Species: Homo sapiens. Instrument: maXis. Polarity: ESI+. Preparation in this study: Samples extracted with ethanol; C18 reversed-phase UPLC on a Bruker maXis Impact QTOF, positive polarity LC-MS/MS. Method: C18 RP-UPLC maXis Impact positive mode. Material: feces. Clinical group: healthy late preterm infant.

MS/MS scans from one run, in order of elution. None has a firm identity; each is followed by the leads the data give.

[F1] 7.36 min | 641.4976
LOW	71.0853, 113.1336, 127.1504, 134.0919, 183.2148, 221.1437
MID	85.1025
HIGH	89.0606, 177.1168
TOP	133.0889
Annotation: By mass alone: 113.1336 C8H17+, 89.0606 C4H9O2+, 85.1025 C6H13+, 71.0853 C5H11+. No confident formula. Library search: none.

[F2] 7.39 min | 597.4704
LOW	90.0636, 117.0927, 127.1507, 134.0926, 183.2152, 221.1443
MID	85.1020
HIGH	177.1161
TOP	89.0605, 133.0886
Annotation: By mass alone: 89.0605 C4H9O2+, 85.1020 C6H13+. No confident formula. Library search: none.

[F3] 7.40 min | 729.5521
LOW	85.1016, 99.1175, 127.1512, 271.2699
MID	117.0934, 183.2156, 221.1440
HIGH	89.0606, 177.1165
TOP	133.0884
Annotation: By mass alone: 99.1175 C7H15+, 89.0606 C4H9O2+, 85.1016 C6H13+. No confident formula. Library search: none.

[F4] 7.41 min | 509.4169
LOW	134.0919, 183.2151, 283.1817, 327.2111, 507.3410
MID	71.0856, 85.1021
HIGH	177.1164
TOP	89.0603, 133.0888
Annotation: By mass alone: 89.0603 C4H9O2+, 85.1021 C6H13+, 71.0856 C5H11+. No confident formula. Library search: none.

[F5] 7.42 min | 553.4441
LOW	71.0857 [C5H11+], 117.0930 [C6H13O2+], 134.0925, 221.1430, 371.2381 [C15H35N2O8+]
MID	85.1019 [C6H13+], 183.2154
HIGH	89.0603, 177.1168
TOP	133.0885
Annotation: Best ion formula, uncertain: C28H61N2O8+. This ion alone may not settle the call.

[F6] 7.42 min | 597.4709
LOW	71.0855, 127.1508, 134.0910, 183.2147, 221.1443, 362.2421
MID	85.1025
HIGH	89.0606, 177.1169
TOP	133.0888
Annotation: By mass alone: 89.0606 C4H9O2+, 85.1025 C6H13+, 71.0855 C5H11+. No confident formula. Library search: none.

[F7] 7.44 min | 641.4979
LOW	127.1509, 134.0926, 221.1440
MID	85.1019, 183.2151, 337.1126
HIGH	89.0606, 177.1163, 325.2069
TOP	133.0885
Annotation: By mass alone: 89.0606 C4H9O2+, 85.1019 C6H13+. No confident formula. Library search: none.

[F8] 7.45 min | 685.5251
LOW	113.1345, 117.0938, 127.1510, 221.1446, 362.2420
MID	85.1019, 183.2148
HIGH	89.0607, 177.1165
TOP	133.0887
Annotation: By mass alone: 113.1345 C8H17+, 89.0607 C4H9O2+, 85.1019 C6H13+. No confident formula. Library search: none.

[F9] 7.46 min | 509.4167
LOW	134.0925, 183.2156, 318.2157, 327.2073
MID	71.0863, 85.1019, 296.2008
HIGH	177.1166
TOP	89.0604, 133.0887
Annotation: By mass alone: 89.0604 C4H9O2+, 85.1019 C6H13+, 71.0863 C5H11+. No confident formula. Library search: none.

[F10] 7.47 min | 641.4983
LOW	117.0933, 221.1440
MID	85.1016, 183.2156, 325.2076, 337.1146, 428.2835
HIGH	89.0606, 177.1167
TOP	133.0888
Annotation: By mass alone: 89.0606 C4H9O2+, 85.1016 C6H13+. No confident formula. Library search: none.

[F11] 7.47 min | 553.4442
LOW	71.0865 [C5H11+], 134.0923, 371.2365 [C15H35N2O8+]
MID	85.1020 [C6H13+], 183.2157, 340.7292
HIGH	177.1171, 340.2288
TOP	89.0606, 133.0887
Annotation: Best ion formula, uncertain: C28H61N2O8+. This ion alone may not settle the call.

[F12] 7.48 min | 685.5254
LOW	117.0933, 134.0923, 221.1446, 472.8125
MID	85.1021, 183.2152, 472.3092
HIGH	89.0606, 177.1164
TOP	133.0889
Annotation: By mass alone: 89.0606 C4H9O2+, 85.1021 C6H13+. No confident formula. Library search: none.

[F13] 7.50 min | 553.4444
LOW	71.0855 [C5H11+], 134.0921, 371.2363 [C15H35N2O8+]
MID	85.1018 [C6H13+], 183.2156, 340.7299
HIGH	177.1168, 340.2283
TOP	89.0604, 133.0889
Annotation: Best ion formula, uncertain: C28H61N2O8+. This ion alone may not settle the call.

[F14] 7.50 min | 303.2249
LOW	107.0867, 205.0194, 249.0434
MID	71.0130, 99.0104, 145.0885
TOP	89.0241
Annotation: By mass alone: 71.0130 C3H3O2+. No confident formula. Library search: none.

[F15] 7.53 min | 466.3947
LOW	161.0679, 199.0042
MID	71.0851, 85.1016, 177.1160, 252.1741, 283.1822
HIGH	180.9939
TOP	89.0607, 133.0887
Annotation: By mass alone: 89.0607 C4H9O2+, 85.1016 C6H13+, 71.0851 C5H11+. No confident formula. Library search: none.

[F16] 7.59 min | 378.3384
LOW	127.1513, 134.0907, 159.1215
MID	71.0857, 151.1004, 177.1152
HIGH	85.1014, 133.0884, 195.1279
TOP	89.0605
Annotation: By mass alone: 89.0605 C4H9O2+, 85.1014 C6H13+, 71.0857 C5H11+. No confident formula. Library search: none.

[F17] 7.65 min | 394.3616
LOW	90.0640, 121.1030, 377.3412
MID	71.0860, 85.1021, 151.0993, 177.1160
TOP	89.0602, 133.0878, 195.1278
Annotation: By mass alone: 121.1030 C9H13+, 89.0602 C4H9O2+, 85.1021 C6H13+, 71.0860 C5H11+. No confident formula. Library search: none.

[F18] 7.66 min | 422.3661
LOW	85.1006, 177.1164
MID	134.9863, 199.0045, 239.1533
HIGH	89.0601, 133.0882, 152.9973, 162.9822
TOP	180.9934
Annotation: By mass alone: 89.0601 C4H9O2+, 85.1006 C6H13+. No confident formula. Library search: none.

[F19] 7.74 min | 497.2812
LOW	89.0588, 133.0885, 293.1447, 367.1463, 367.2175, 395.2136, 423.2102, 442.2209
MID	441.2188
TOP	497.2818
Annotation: Mass differences fit C4H8 to 441.2188. By mass alone: 89.0588 C4H9O2+. Ranked ion formulas (unconfirmed): C24H41N4O5S+ 0.10. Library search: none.

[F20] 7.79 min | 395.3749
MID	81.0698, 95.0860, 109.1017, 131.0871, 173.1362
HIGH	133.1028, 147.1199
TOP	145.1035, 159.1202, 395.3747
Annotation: No confident formula. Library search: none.

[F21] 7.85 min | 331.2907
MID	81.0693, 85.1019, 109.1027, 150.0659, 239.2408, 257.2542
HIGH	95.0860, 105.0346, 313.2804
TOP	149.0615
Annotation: Mass differences fit H2O to 313.2804. By mass alone: 109.1027 C8H13+, 85.1019 C6H13+. No confident formula. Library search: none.

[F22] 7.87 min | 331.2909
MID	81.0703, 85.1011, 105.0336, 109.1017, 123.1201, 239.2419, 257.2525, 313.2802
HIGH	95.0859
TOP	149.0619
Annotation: Mass differences fit H2O to 313.2802. By mass alone: 85.1011 C6H13+. No confident formula. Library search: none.

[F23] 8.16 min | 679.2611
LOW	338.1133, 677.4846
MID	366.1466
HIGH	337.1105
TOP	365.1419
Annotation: Ranked ion formulas (unconfirmed): C33H43O15+ 0.33. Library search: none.

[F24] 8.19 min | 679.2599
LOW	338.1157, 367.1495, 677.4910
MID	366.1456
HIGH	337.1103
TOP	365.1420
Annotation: Ranked ion formulas (unconfirmed): C33H43O15+ 0.34. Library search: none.

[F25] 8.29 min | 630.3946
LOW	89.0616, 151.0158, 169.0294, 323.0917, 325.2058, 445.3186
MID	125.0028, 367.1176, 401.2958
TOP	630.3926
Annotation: By mass alone: 89.0616 C4H9O2+. No confident formula. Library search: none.

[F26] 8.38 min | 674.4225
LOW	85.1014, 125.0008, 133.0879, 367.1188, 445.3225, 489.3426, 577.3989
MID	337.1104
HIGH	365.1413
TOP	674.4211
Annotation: By mass alone: 85.1014 C6H13+. No confident formula. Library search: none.

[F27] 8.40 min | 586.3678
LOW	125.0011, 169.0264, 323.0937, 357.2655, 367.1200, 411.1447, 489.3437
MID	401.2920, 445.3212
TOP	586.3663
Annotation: No confident formula. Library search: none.

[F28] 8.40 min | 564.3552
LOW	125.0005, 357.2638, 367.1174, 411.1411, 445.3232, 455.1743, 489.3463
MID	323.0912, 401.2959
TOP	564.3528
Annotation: No confident formula. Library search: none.

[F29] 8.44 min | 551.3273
LOW	125.0009, 133.0885, 449.2596, 450.2582 [C32H33FN+], 451.2708 [C31H35N2O+], 477.2527 [C29H34FN2O3+ (C4H10O lost)], 478.2545, 495.2651 [C29H36FN2O4+ (C4H8 lost)], 549.3129
TOP	551.3270 [C33H44FN2O4+ (precursor)]
Annotation: Ion C33H44FN2O4+, likely [M+H]+ of C33H43FN2O4; structure open. This scan alone may not settle the call.
Ranked candidates for C33H43FN2O4 [M+H]+: Cc1nc2c(cc(C3CCC(C)(C)CC3)n2C)c(-c2cc(F)c3c(c2C)CCCO3)c1C(OC(C)(C)C)C(=O)O: 0.27; none of these: 0.73

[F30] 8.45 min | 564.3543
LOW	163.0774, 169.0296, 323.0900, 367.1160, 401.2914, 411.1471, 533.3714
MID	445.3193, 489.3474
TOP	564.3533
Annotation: No confident formula. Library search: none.

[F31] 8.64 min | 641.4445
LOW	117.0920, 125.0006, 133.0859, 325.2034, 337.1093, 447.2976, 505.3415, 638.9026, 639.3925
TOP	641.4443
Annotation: No confident formula. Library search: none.

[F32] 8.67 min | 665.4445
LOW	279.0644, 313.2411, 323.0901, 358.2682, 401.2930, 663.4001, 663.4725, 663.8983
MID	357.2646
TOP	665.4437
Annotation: Ranked ion formulas (unconfirmed): C41H61O7+ 0.10. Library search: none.

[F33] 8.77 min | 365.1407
LOW	199.1505, 243.1044 [C15H15O3+]
MID	95.0863 [C7H11+], 105.0716 [C8H9+], 131.0863 [C10H11+], 133.1027 [C10H13+], 147.1194, 159.1196
HIGH	145.1020 [C11H13+]
TOP	365.1400 [C22H21O5+ (precursor)]
Annotation: Best ion formula, uncertain: C22H21O5+.

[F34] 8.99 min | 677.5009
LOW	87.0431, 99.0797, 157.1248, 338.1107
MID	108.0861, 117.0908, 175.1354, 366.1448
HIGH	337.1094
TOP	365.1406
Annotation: Best ion formula, uncertain: C37H70N2NaO7+. This scan alone may not settle the call.
